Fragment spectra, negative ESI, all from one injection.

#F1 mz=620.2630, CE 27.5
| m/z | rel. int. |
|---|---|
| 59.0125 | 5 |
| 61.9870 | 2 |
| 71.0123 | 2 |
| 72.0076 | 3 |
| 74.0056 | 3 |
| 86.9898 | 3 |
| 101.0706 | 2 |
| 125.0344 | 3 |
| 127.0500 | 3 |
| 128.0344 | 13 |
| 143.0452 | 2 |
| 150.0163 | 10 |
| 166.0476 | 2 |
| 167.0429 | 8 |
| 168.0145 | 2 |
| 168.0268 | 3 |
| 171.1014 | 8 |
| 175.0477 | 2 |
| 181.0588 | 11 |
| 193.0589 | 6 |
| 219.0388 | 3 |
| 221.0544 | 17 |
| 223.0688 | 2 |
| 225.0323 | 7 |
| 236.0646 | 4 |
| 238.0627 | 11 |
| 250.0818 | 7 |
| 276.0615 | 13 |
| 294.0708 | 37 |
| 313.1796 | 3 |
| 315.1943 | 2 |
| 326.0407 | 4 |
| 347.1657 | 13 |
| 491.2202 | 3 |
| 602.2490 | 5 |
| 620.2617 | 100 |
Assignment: Unknown.

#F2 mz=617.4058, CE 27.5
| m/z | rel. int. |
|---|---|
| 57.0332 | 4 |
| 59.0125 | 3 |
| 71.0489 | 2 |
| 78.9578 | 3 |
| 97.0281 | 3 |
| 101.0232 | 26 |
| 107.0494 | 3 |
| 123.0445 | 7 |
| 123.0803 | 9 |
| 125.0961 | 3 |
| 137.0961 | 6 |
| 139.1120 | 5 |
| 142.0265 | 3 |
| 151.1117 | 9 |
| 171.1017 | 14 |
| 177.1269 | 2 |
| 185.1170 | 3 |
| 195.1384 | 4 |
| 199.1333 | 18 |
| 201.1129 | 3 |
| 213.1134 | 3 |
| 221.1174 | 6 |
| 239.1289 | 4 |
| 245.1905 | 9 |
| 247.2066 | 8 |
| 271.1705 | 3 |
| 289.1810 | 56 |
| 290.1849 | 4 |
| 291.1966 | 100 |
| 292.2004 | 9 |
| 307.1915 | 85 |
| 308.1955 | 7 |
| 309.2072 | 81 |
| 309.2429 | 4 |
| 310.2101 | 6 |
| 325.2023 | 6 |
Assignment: Tentative composition C36H57O8-. Confidence 0.81.
Peaks: 123.0445 C7H7O2- | 247.2066 C17H27O- | 289.1810 C18H25O3- | 291.1966 C18H27O3- | 307.1915 C18H27O4- | 309.2072 C18H29O4- | 325.2023 C18H29O5-

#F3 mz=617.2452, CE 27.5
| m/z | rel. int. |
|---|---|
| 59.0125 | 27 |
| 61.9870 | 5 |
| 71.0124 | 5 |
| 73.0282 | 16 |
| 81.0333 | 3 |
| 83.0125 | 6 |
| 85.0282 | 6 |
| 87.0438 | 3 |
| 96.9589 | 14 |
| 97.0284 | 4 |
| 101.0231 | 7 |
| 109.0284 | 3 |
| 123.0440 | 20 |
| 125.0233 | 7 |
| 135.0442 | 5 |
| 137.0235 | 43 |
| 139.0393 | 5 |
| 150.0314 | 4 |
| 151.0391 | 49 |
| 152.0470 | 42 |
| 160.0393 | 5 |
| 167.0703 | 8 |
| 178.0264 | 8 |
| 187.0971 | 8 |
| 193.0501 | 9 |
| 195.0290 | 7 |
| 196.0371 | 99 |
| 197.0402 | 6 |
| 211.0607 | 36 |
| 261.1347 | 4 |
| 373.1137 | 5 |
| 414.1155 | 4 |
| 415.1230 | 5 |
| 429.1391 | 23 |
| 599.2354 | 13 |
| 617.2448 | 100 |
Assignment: Precursor loses H2O to 599.2354. By mass alone: 152.0470 C6H6N3O2-.

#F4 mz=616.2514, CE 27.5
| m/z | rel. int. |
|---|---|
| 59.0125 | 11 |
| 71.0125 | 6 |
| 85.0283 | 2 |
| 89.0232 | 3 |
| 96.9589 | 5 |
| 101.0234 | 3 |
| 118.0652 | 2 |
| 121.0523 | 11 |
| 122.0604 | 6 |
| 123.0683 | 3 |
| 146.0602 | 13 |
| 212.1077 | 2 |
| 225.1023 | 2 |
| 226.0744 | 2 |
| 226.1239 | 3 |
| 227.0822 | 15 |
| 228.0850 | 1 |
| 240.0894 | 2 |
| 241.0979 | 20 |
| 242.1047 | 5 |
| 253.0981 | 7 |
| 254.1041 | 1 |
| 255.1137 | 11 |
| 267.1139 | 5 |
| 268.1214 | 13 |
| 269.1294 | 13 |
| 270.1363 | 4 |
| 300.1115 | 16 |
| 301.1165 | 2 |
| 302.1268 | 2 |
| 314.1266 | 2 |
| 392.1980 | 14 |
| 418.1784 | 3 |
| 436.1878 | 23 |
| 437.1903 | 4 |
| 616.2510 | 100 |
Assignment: Precursor loses C6H12O6 to 436.1878. By mass alone: 123.0683 C5H7N4-, 121.0523 C5H5N4-.

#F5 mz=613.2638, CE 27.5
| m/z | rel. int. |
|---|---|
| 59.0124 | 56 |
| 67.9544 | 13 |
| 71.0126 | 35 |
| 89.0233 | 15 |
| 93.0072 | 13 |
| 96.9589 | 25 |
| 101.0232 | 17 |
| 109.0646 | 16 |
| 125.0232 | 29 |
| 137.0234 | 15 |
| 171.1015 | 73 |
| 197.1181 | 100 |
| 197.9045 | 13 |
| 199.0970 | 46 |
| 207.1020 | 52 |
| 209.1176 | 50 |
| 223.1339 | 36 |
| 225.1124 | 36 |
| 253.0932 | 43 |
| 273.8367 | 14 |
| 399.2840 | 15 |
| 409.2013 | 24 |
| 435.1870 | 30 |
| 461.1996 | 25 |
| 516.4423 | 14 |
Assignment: Tentative formulas, best first: C27H42N4O10P- (96% of fragment height).

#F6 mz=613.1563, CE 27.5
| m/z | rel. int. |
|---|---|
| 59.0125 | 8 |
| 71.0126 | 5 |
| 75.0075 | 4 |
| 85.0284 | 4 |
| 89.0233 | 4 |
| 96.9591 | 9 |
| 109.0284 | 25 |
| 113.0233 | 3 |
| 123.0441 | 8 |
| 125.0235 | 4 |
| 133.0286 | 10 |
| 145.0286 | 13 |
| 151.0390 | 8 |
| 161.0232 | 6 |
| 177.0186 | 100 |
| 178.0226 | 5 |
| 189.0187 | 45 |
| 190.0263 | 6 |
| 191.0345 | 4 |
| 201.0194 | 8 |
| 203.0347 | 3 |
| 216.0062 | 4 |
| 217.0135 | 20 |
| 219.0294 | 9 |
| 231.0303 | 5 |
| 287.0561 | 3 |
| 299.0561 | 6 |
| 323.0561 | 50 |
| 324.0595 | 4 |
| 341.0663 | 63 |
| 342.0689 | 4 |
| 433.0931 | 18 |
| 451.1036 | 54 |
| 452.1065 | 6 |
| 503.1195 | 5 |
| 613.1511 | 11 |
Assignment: Precursor loses C6H10O5 to 451.1036, C6H12O6 to 433.0931.

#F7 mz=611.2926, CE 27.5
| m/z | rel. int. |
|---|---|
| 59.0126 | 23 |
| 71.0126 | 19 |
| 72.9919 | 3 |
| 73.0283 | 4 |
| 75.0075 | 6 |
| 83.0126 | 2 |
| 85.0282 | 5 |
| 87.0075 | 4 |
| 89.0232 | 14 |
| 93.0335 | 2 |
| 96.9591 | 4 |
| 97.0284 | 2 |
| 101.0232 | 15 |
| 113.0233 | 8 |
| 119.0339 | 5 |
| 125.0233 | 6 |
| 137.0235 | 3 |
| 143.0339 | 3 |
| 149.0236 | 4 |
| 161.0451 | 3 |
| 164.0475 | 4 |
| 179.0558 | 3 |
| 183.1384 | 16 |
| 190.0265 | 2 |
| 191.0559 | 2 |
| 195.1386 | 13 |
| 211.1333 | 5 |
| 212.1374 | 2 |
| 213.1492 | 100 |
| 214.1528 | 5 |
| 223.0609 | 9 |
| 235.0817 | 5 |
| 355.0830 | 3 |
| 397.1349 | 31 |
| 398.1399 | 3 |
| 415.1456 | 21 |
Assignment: Tentative composition C27H47O15-. Confidence 0.77.
Peaks: 195.1386 C12H19O2- | 213.1492 C12H21O3- | 223.0609 C11H11O5- | 397.1349 C15H25O12- | 415.1456 C15H27O13-

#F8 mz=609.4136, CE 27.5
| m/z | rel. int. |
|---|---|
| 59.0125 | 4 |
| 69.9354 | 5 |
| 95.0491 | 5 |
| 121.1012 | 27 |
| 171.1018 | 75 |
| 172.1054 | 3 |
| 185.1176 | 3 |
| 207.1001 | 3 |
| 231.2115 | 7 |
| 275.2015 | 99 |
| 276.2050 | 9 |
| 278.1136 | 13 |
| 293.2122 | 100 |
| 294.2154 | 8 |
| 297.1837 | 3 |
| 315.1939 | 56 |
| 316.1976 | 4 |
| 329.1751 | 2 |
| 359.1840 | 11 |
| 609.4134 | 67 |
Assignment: No confident match or formula.

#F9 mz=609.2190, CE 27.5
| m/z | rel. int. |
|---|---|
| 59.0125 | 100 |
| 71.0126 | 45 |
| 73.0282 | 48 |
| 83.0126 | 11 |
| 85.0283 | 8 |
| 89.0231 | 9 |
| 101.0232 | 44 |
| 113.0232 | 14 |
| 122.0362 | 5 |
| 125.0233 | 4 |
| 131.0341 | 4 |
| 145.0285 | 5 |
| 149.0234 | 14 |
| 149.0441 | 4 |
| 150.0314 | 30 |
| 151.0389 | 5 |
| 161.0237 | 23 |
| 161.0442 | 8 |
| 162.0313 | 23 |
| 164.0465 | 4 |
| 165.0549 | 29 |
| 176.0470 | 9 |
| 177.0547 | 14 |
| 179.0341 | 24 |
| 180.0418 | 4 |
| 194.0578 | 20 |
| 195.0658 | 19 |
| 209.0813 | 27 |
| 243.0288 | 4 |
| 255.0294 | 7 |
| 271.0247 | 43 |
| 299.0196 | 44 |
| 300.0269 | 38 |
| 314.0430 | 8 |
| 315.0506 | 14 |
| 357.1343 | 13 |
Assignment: By mass alone: 150.0314 C6H4N3O2-, 122.0362 C5H4N3O-.

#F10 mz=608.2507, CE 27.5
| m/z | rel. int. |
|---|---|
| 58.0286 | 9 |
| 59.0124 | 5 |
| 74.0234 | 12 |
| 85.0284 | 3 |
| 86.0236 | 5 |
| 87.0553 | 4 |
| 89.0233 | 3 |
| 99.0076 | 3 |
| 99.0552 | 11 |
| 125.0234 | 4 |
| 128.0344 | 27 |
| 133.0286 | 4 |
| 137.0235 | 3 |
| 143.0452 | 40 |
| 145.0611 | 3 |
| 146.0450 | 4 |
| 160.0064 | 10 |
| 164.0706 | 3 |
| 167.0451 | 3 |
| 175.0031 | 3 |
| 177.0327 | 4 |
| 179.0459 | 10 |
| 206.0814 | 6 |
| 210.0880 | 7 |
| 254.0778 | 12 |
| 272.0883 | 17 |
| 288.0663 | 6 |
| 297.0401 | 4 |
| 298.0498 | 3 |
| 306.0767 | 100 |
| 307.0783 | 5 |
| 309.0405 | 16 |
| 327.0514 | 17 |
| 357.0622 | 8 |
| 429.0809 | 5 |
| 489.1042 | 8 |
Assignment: Unassigned.

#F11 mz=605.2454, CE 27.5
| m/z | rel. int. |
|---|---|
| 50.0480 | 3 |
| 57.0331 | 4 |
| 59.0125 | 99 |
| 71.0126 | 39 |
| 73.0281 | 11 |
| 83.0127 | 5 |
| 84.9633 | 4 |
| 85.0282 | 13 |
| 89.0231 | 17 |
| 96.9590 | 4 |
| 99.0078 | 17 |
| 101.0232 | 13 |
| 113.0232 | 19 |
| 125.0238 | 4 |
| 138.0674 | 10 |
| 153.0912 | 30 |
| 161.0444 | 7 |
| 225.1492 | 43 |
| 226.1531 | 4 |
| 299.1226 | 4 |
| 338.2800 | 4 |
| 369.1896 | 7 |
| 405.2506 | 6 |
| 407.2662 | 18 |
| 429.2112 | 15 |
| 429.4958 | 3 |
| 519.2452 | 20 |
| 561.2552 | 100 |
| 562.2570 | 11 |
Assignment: Precursor loses C3H2O3 to 519.2452. By mass alone: 138.0674 C6H8N3O-.

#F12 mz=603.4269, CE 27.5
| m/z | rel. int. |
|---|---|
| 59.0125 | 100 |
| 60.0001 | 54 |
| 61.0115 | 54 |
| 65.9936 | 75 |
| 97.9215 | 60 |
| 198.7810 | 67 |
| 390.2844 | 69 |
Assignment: Tentative composition C36H59O7-. Much of the strong signal is not assigned to this ion.

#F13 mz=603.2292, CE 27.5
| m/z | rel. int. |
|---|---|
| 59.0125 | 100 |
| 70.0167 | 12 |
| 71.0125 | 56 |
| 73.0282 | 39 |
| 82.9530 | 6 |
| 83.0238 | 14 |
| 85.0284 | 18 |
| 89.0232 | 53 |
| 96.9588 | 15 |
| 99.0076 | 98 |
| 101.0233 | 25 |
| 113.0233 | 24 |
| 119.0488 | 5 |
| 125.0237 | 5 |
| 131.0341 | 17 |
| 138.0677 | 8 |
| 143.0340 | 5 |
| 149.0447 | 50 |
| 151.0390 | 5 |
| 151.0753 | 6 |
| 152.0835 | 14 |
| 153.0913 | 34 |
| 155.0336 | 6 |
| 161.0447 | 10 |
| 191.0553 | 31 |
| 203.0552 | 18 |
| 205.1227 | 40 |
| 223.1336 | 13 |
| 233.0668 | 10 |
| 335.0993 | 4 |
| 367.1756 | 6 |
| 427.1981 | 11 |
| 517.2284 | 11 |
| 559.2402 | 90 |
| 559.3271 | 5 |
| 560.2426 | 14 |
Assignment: Precursor loses CO2 to 559.2402, C6H8O6 to 427.1981. By mass alone: 152.0835 C7H10N3O-, 138.0677 C6H8N3O-.

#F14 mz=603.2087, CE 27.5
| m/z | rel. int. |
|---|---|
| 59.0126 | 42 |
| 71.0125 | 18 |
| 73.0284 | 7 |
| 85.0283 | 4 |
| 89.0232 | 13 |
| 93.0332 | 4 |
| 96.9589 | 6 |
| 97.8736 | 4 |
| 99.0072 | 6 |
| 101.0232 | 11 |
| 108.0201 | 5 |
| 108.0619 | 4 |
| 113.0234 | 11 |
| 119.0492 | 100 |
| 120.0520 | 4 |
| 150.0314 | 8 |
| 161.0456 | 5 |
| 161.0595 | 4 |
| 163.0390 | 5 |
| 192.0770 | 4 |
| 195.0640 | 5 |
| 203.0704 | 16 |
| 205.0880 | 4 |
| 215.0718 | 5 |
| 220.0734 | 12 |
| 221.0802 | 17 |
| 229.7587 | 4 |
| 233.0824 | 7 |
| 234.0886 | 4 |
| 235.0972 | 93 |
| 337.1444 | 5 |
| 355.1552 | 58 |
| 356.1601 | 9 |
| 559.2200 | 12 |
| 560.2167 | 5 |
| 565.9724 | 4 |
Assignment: Ion formula C30H35O13-; adduct and structure open.

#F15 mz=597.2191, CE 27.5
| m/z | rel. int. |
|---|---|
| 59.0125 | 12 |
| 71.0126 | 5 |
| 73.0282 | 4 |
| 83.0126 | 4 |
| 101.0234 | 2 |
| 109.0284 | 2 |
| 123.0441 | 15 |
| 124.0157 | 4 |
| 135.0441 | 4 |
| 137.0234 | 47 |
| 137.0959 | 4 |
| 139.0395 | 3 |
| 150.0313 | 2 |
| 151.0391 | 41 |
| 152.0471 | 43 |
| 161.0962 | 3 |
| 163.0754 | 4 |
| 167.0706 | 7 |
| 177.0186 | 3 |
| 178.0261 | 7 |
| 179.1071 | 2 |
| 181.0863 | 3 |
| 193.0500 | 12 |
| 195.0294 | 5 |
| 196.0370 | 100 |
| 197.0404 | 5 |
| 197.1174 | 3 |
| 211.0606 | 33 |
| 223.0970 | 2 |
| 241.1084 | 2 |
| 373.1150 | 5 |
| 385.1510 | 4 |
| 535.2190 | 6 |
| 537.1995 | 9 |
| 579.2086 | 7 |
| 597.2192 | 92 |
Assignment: Tentative formulas, best first: C28H28F3N8O4- (100% of fragment height); C23H34N8O9P- (100% of fragment height). If right, neutral C28H29F3N8O4, [M-H]-. Under C28H28F3N8O4-: assigned ions: 579.2086 C28H26F3N8O3-, 537.1995 C26H24F3N8O2-, 535.2190 C27H26F3N8O-, 196.0370 C7H6N3O4-, 178.0261 C7H4N3O3-.

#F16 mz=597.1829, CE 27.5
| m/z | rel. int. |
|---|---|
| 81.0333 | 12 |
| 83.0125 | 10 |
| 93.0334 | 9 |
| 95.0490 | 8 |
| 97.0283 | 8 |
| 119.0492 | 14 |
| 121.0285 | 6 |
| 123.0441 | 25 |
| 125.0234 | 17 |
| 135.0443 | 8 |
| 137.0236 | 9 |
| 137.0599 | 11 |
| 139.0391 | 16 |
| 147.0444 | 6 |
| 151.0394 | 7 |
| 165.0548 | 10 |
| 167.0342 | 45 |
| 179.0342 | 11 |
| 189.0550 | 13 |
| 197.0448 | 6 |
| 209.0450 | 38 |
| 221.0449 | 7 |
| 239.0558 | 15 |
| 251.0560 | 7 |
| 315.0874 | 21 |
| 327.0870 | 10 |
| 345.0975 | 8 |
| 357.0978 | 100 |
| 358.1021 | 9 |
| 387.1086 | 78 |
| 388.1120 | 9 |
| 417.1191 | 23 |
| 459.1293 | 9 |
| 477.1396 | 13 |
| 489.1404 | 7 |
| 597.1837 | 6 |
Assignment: Tentatively Phloretin + C-Hex, C-Hex, O=C(CCc1ccc(O)cc1)c1c(O)c(C2OC(CO)C(O)C(O)C2O)c(O)c(C2OC(CO)C(O)C(O)C2O)c1O (C27H34O15, [M-H]-). Confidence 0.53.
Candidates for C27H34O15 [M-H]-, with the chance of each: Phloretin + C-Hex, C-Hex, O=C(CCc1ccc(O)cc1)c1c(O)c(C2OC(CO)C(O)C(O)C2O)c(O)c(C2OC(CO)C(O)C(O)C2O)c1O 53% | other 47%
Peaks: 151.0394 C8H7O3- | 209.0450 C10H9O5- | 239.0558 C11H11O6- | 251.0560 C12H11O6- | 315.0874 C17H15O6- | 357.0978 C19H17O7- | 387.1086 C20H19O8- | 417.1191 C21H21O9- | 459.1293 C23H23O10- | 489.1404 C24H25O11- | 597.1837 C27H33O15- (precursor)

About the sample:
Organism listed for the study: Artocarpus heterophyllus
Instrument: Q Exactive
Title: Reference metabolome of Artocarpus heterophyllus, several tissues, redundant spectra removed
